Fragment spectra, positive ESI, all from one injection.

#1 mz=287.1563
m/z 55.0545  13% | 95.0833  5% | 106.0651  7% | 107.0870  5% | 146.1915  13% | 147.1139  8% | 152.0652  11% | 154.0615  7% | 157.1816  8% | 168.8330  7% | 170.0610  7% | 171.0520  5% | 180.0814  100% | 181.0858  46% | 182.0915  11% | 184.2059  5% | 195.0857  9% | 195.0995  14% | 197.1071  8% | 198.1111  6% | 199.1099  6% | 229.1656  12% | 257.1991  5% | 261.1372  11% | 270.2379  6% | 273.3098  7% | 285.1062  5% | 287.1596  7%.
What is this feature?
Fragments with one fitting formula: 106.0651 C7H8N+, 55.0545 C4H7+. Formula: undetermined. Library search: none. tR 12.0 min.

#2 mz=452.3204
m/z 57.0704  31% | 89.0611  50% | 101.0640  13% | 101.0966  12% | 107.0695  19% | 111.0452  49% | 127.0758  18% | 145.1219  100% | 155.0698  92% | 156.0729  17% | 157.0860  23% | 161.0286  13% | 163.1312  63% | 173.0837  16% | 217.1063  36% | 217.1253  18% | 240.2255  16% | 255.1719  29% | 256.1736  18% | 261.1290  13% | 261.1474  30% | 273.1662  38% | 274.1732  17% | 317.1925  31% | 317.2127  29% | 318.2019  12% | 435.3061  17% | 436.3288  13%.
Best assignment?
Best ion formula, uncertain: C22H46NO8+. This scan alone may not settle the call. tR 12.0 min.

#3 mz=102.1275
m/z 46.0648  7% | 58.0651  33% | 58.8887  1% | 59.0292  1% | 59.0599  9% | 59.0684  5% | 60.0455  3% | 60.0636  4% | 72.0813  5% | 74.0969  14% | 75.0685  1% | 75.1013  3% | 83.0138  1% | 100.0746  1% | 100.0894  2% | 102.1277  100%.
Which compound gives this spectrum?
Mass differences fit C2H4 to 74.0969, C4H8 to 46.0648. [M+H]+ of C6H15N; best candidate, uncertain: Triethylamine, CCN(CC)CC. This spectrum alone may not be enough to confirm it. tR 12.2 min.
Structure candidates for C6H15N [M+H]+, most likely first: Triethylamine, CCN(CC)CC (0.57); other (0.43)

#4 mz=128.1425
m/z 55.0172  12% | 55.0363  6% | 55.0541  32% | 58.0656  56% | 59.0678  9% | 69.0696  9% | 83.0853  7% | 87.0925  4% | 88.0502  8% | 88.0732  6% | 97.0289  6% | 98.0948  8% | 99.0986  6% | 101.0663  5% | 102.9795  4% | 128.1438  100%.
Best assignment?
Mass differences fit C2H7N to 83.0853, C3H9N to 69.0696. Ion C8H18N+, likely [M+H]+ of C8H17N; structure open. tR 12.2 min.

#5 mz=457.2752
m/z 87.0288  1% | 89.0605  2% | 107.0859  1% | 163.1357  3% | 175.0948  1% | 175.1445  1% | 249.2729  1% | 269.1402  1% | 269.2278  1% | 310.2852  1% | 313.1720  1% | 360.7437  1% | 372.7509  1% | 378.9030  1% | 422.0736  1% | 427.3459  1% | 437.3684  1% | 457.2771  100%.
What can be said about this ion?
Best ion formula, uncertain: C22H42NaO8+. Another ion of the same compound would help confirm this. tR 12.3 min.

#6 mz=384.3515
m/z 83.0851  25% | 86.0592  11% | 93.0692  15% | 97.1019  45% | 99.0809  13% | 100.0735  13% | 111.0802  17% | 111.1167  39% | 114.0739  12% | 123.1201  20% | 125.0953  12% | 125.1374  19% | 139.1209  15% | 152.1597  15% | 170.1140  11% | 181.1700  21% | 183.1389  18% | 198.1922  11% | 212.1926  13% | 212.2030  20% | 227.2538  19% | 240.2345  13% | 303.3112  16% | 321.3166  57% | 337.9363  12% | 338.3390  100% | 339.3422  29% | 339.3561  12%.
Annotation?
Fragments with one fitting formula: 111.1167 C8H15+, 99.0809 C6H11O+, 97.1019 C7H13+, 93.0692 C7H9+, 86.0592 C4H8NO+, 83.0851 C6H11+. Formula: undetermined. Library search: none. tR 12.4 min.

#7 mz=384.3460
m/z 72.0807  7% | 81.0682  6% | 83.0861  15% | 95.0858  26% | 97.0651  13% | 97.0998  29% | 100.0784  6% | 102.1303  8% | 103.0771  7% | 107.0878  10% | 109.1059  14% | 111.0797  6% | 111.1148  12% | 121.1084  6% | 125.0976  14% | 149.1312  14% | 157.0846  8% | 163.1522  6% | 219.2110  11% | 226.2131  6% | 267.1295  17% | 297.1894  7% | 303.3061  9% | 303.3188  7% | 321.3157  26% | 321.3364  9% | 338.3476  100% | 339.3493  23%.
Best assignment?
The ion is C23H46NO3+. Some main peaks are unassigned, so the spectrum may be mixed. tR 12.4 min.

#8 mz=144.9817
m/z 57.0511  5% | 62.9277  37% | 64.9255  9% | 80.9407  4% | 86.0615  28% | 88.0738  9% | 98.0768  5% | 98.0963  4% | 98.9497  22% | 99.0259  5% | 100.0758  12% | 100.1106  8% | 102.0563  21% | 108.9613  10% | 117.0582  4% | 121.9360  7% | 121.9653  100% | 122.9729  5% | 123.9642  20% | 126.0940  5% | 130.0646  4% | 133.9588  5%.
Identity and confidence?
Reads as inorganic or metal-containing ion. tR 12.5 min.

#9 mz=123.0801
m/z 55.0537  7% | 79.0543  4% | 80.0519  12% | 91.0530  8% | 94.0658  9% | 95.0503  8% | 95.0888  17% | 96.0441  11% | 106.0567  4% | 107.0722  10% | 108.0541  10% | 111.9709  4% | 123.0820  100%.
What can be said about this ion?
Mass differences fit CH4O to 91.0530. Fragments with one fitting formula: 94.0658 C6H8N+, 79.0543 C6H7+, 55.0537 C4H7+. Formula: undetermined. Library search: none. tR 12.5 min.

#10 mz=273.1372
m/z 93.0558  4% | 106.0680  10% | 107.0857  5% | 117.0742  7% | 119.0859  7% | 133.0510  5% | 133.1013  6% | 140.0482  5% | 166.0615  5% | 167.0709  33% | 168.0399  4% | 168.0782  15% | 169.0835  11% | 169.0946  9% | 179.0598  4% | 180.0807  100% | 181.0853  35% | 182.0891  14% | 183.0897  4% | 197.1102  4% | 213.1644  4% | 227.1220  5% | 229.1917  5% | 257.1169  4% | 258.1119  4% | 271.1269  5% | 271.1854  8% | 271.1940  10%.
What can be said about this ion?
Peaks explained: 180.0807 C13H10N+, 140.0482 C10H6N+, 119.0859 C9H11+, 107.0857 C8H11+. Best ion formula, uncertain: C19H17N2+. tR 12.6 min.

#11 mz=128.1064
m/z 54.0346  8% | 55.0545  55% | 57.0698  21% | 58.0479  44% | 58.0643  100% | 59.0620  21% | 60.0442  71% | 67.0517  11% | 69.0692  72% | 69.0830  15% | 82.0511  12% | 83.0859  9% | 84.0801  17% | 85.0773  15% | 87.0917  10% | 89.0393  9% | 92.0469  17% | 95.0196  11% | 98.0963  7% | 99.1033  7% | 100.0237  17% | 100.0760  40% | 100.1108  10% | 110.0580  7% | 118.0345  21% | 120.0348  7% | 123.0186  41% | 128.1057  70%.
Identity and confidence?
Mass differences fit C2H4 to 100.0760, C5H8 to 60.0442. The ion is C7H14NO+. This scan alone may not settle the call. tR 12.7 min.

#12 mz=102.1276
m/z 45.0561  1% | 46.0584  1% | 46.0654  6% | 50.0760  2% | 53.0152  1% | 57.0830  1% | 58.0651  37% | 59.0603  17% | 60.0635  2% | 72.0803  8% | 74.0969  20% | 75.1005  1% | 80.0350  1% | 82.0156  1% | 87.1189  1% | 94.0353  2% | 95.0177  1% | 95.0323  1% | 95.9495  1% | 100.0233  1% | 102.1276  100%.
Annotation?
Mass differences fit C2H4 to 74.0969, C4H8 to 46.0654. [M+H]+ of C6H15N; best candidate, uncertain: Triethylamine, CCN(CC)CC. This spectrum alone may not be enough to confirm it. tR 12.8 min.
Structure candidates for C6H15N [M+H]+, most likely first: Triethylamine, CCN(CC)CC (0.55); other (0.45)

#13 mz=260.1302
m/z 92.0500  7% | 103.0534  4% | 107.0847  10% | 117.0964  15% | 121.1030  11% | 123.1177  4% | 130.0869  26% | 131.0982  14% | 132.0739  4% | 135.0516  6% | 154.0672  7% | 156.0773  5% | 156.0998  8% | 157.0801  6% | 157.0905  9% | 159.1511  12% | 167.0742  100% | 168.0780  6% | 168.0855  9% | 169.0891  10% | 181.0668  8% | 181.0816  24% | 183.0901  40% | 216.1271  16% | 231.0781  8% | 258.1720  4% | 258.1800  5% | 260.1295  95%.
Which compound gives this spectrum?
Fragments with one fitting formula: 107.0847 C8H11+, 92.0500 C6H6N+. Formula: undetermined. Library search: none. tR 12.8 min.

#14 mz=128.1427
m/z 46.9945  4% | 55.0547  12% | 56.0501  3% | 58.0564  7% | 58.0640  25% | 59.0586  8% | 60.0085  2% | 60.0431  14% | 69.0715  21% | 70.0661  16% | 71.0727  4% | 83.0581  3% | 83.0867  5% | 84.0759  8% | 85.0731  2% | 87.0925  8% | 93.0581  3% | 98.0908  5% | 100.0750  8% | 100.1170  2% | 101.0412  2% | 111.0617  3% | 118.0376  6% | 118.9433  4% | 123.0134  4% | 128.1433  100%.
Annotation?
The ion is C8H18N+. This scan alone may not settle the call. tR 12.9 min.

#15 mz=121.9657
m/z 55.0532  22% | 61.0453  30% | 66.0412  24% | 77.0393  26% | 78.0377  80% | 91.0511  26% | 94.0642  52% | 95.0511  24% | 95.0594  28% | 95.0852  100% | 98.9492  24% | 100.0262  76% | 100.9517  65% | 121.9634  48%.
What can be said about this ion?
Formula: undetermined. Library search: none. tR 12.9 min.

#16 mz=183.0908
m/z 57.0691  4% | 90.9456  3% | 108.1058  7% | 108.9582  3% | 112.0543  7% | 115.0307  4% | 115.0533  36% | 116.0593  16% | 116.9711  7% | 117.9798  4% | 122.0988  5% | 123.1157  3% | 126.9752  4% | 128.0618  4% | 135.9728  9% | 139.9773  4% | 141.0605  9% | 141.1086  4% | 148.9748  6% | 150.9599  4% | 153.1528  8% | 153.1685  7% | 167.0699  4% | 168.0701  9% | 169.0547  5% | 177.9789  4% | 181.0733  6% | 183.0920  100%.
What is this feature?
[M+H]+ of C12H10N2; best candidate, uncertain: Harman, Cc1nccc2c1[nH]c1ccccc12. tR 13.0 min.

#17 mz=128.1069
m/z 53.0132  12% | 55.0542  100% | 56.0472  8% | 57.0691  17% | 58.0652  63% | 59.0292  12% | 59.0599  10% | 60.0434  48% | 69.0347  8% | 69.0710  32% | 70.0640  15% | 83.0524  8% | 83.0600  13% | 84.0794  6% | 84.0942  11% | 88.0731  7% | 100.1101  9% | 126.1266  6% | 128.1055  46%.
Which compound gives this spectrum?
Mass differences fit C5H8 to 60.0434. The ion is C7H14NO+. This scan alone may not settle the call. tR 13.1 min.

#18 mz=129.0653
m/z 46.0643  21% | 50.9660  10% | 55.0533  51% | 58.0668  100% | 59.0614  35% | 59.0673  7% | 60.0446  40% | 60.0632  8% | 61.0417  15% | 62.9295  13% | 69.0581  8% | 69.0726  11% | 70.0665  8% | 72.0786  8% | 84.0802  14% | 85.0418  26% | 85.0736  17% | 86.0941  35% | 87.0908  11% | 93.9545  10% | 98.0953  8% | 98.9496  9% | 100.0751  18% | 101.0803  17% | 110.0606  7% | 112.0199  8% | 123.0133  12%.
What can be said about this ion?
The ion is C5H9N2O2+. This scan alone may not settle the call. tR 13.1 min.

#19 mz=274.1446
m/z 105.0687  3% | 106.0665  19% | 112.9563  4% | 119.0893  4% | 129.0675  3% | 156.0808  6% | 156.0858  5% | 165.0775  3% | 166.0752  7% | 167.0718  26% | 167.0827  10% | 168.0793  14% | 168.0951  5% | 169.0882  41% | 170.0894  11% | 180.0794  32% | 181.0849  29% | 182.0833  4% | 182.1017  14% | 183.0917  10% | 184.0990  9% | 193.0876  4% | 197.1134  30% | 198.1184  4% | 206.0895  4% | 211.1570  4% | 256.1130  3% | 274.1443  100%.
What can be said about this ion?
Best ion formula, uncertain: C16H20NO3+. This scan alone may not settle the call. tR 13.2 min.

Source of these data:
Species: Dictyotales
MS platform: UHPLC-ESI-MS qTof
Preparation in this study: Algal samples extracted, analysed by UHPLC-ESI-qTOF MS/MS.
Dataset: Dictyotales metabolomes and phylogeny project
